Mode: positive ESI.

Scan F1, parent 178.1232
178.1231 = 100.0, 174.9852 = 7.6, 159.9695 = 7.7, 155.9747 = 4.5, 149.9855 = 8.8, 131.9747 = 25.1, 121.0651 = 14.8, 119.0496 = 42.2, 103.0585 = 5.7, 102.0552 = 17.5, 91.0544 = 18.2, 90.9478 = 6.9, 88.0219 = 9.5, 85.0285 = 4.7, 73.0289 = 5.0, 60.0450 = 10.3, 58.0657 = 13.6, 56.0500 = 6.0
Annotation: Composition C11H16NO+; not identified further. Observed at 11.2 min.

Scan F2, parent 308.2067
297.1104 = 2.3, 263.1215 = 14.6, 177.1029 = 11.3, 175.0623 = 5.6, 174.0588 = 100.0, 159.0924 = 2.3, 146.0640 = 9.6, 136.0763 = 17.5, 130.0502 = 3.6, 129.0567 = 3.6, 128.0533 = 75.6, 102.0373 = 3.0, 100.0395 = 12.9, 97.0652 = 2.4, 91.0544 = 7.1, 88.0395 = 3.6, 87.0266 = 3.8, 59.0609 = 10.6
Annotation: Ion formula probably C14H30NO6+. This scan alone may not settle the call. Much of the strong signal is not assigned to this ion. Observed at 3.7 min.

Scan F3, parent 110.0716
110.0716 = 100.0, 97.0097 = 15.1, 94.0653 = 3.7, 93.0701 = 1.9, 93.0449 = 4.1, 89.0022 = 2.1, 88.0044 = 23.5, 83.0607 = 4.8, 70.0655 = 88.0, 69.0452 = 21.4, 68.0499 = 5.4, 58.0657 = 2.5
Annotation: C5H8N3+; most likely C5H7N3 as [M+H]+. No structure assigned. Observed at 9.6 min.
Peak assignments: 110.0716: C5H8N3+ (precursor); 93.0449: C5H5N2+ loss of NH3; 83.0607: C4H7N2+ loss of HCN; 70.0655: C4H8N+ loss of CN2; 69.0452: C3H5N2+ loss of C2H3N; 68.0499: C4H6N+ loss of CH2N2
Possible structures for C5H7N3 [M+H]+ (probability): 2-amino-4-methylpyrimidine, Cc1ccnc(N)n1: 0.30; other: 0.70

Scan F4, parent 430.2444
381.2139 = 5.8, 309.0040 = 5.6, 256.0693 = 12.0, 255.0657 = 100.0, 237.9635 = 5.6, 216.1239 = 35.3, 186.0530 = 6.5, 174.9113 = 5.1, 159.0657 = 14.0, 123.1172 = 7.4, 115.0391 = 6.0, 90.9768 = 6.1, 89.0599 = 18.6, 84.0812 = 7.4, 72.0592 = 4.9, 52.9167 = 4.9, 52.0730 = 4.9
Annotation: Composition C21H36NO8+; not identified further. This scan alone may not settle the call. Much of the strong signal is not assigned to this ion. Observed at 3.8 min.

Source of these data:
Sample origin: Rattus norvegicus
Acquired on: Q Exactive
Sample: sex: female
Project: Nicotine Feeding Response Metabolomics
Repository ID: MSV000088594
